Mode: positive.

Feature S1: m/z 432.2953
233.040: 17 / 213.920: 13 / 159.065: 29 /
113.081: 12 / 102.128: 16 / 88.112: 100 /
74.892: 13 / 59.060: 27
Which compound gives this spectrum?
Best ion formula, uncertain: C22H42NO7+. A better scan would help confirm this. The spectrum may be mixed. Retention time: 1103 s. Collision energy 30.

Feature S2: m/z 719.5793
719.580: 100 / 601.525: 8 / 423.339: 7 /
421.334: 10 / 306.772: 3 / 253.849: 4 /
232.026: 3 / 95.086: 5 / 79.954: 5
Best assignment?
Ion formula C42H80NaO7+; adduct and structure open. Another ion of the same compound would help confirm this. Retention time: 1103 s. Collision energy 30.

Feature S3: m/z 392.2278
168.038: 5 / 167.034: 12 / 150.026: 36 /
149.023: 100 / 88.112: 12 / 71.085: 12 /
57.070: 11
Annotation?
Best ion formula, uncertain: C18H34NO8+. Another ion of the same compound would help confirm this. The spectrum may be mixed. Retention time: 1103 s. Collision energy 30.

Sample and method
Source: Caenorhabditis elegans
Acquired on: Thermo Orbitrap ID-X Tribrid
This injection: genotype: osm-8(dr170) mutant; material: whole worms (day 1 adults); method: positive mode lipidomics, C18; medium: NGM plates with OP50, 51 mM NaCl; time: day 1 adult; sample source: C.Elegans tissue
Data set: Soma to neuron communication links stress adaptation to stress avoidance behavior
